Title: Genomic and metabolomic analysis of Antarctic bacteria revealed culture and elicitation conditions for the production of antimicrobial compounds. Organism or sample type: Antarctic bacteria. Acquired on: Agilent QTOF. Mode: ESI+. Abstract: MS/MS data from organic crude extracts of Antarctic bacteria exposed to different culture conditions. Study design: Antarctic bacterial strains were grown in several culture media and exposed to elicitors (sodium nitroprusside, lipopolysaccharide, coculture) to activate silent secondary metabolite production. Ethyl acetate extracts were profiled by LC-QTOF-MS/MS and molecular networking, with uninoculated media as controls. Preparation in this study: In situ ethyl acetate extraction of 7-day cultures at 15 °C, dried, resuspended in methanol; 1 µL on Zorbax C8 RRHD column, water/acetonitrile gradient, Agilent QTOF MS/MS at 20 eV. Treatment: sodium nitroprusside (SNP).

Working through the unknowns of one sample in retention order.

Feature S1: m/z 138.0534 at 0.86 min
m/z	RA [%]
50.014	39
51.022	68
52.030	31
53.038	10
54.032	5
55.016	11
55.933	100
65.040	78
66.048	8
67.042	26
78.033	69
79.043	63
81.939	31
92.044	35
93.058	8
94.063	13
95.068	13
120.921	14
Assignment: Composition C7H8NO2+; not identified further.

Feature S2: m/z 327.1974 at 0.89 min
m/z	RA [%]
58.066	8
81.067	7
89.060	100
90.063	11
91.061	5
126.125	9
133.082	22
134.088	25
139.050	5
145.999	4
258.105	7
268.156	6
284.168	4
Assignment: [M+H]+ of C14H30O8, probably heptaethylene glycol, OCCOCCOCCOCCOCCOCCOCCO. Class: Organooxygen compounds. This scan alone may not settle the call.
Possible structures for C14H30O8 [M+H]+ (probability): 0.86 heptaethylene glycol, OCCOCCOCCOCCOCCOCCOCCO; 0.14 something else
Peak formulas, by exact mass: m/z 89.060 C4H9O2+

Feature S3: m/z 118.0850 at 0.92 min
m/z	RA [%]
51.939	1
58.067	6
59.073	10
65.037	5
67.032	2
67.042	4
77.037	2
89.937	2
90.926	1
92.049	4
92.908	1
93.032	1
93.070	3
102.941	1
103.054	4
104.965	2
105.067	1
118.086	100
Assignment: Composition C5H12NO2+; not identified further. This scan alone may not settle the call.

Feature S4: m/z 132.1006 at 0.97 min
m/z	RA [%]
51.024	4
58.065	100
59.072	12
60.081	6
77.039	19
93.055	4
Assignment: Likely formula C6H13NO2 ([M+H]+, ion C6H14NO2+).
Possible structures (probability): 0.29 Alanine betaine, CC(C(=O)[O-])[N+](C)(C)C as [M+H]+; 0.07 (2-methoxy-2-oxoethyl)-trimethylazanium, COC(=O)C[N+](C)(C)C as [M]+; 0.04 Beta-alanine betaine, C[N+](C)(C)CCC(=O)[O-] as [M+H]+; 0.04 (3-hydroxy-2-oxopropyl)-trimethylazanium, C[N+](C)(C)CC(=O)CO as [M]+; 0.56 something else
Peak formulas, by exact mass: m/z 51.024 C4H3+ loss of C2H11NO2; m/z 58.065 C3H8N+ loss of C3H6O2; m/z 60.081 C3H10N+ loss of C3H4O2

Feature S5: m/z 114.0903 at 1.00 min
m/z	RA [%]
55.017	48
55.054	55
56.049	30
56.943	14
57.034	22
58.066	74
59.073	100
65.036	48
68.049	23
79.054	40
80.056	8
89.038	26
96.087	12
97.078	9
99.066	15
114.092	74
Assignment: Likely formula C6H11NO ([M+H]+, ion C6H12NO+).
Possible structures for C6H11NO [M+H]+ (probability): 0.05 1-amino-2-methylpent-1-en-3-one, CCC(=O)C(C)=CN; 0.04 N-methoxy-3-methylbut-2-en-1-imine, CON=CC=C(C)C; 0.04 1-(methylamino)pent-1-en-3-one, CCC(=O)C=CNC; 0.03 (NE)-N-(2-methylpent-1-en-3-ylidene)hydroxylamine, C=C(C)C(CC)=NO; 0.84 something else
Peak formulas, by exact mass: m/z 55.017 C3H3O+ loss of C3H9N; m/z 55.054 C4H7+ loss of C2H5NO; m/z 56.049 C3H6N+ loss of C3H6O; m/z 57.034 C3H5O+ loss of C3H7N; m/z 58.066 C3H8N+ loss of C3H4O; m/z 68.049 C4H6N+ loss of C2H6O; m/z 79.054 C6H7+ loss of H2O + NH3; m/z 114.092 precursor

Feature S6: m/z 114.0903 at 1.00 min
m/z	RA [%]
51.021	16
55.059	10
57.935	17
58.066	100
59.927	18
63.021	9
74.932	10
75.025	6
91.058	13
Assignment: Likely formula C6H11NO ([M+H]+, ion C6H12NO+). This scan alone may not settle the call.
Peak formulas, by exact mass: m/z 58.066 C3H8N+ loss of C3H4O

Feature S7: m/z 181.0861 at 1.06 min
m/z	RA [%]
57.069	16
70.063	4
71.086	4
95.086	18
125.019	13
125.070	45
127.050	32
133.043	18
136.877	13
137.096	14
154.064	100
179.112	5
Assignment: Losses from the precursor: CO2 to 137.096, C3H2O3 to 95.086. Small ions: 95.086 C7H11+, 57.069 C4H9+.

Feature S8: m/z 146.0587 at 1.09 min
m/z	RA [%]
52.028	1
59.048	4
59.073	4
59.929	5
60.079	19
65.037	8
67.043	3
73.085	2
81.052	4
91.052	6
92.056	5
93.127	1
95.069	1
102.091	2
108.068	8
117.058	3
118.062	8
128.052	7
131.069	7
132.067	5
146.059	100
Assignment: Composition C9H8NO+; not identified further. This scan alone may not settle the call.

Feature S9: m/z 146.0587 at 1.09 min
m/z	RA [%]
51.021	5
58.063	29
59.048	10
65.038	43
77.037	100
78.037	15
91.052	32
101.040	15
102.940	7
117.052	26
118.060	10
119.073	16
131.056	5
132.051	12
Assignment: Composition C9H8NO+; not identified further. This scan alone may not settle the call.
Peak formulas, by exact mass: m/z 65.038 C5H5+ loss of C4H3NO; m/z 77.037 C6H5+ loss of C3H3NO; m/z 101.040 C8H5+ loss of CH3NO

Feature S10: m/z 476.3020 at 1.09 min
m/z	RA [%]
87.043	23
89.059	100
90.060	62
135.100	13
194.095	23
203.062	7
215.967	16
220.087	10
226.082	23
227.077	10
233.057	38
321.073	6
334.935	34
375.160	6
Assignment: Ion formula probably C20H46NO11+. This scan alone may not settle the call.
Peak formulas, by exact mass: m/z 87.043 C4H7O2+; m/z 89.059 C4H9O2+; m/z 135.100 C6H15O3+; m/z 194.095 C14H12N+; m/z 227.077 C7H15O8+

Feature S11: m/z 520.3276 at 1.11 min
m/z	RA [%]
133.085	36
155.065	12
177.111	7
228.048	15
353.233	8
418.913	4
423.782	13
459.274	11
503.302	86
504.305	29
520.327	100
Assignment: [M+NH4]+ of C22H46O12, probably undecaethylene glycol, OCCOCCOCCOCCOCCOCCOCCOCCOCCOCCOCCO. Class: Organooxygen compounds.
Possible structures for C22H46O12 [M+NH4]+ (probability): 0.79 undecaethylene glycol, OCCOCCOCCOCCOCCOCCOCCOCCOCCOCCOCCO; 0.21 something else
Peak formulas, by exact mass: m/z 133.085 C6H13O3+; m/z 177.111 C8H17O4+; m/z 228.048 C9H10NO6+; m/z 459.274 C20H43O11+ loss of C2H7NO; m/z 503.302 C22H47O12+ loss of NH3; m/z 520.327 precursor

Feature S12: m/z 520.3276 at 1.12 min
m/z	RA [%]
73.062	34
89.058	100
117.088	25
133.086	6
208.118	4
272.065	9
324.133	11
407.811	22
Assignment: [M+NH4]+ of C22H46O12, probably undecaethylene glycol, OCCOCCOCCOCCOCCOCCOCCOCCOCCOCCOCCO.
Possible structures for C22H46O12 [M+NH4]+ (probability): 0.84 undecaethylene glycol, OCCOCCOCCOCCOCCOCCOCCOCCOCCOCCOCCO; 0.16 something else
Peak formulas, by exact mass: m/z 89.058 C4H9O2+; m/z 133.086 C6H13O3+; m/z 208.118 C8H18NO5+

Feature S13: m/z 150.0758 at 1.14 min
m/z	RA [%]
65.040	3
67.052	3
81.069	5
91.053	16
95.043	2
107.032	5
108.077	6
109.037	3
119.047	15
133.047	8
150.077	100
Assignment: Ion formula probably C6H8N5+. This scan alone may not settle the call.

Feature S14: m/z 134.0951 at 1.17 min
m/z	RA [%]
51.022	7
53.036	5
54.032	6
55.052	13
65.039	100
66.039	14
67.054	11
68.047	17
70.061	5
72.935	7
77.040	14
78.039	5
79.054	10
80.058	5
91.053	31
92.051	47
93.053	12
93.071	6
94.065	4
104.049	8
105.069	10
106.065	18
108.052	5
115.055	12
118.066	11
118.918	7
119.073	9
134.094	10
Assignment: Likely formula C9H11N ([M+H]+, ion C9H12N+).
Peak formulas, by exact mass: m/z 51.022 C4H3+ loss of C5H9N; m/z 65.039 C5H5+ loss of C4H7N; m/z 67.054 C5H7+ loss of C4H5N; m/z 77.040 C6H5+ loss of C3H7N; m/z 79.054 C6H7+ loss of C3H5N; m/z 91.053 C7H7+ loss of C2H5N; m/z 92.051 C6H6N+ loss of C3H6; m/z 93.071 C7H9+ loss of C2H3N; m/z 94.065 C6H8N+ loss of C3H4; m/z 104.049 C7H6N+ loss of C2H6; m/z 105.069 C8H9+ loss of CH3N; m/z 106.065 C7H8N+ loss of C2H4; m/z 118.066 C8H8N+ loss of CH4

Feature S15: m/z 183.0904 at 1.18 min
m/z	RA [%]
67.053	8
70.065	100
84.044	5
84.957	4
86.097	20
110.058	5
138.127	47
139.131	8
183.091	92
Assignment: Composition C12H11N2+; not identified further. This scan alone may not settle the call.

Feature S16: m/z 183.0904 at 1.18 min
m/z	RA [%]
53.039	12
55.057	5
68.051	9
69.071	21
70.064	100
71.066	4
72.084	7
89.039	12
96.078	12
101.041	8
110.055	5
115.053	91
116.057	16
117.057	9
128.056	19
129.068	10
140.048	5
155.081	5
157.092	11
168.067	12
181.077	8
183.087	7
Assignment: Likely formula C12H10N2 ([M+H]+, ion C12H11N2+).

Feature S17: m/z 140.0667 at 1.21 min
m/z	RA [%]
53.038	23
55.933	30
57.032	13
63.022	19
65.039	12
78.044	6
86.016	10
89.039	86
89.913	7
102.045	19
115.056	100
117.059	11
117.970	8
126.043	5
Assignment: Ion formula probably C5H11NNaO2+. This scan alone may not settle the call. Some main peaks are unassigned, so the spectrum may be mixed.

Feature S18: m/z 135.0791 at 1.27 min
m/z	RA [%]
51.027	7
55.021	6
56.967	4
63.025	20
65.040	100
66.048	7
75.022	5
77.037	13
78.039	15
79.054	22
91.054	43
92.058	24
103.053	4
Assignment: Ion formula probably C9H11O+.
Peak formulas, by exact mass: m/z 65.040 C5H5+ loss of C4H6O; m/z 77.037 C6H5+ loss of C3H6O; m/z 79.054 C6H7+ loss of C3H4O; m/z 91.054 C7H7+ loss of C2H4O; m/z 103.053 C8H7+ loss of CH4O

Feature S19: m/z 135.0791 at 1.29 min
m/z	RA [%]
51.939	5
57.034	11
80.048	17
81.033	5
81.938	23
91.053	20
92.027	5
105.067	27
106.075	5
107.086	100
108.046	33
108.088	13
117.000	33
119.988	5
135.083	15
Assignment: Likely formula C9H10O ([M+H]+, ion C9H11O+).
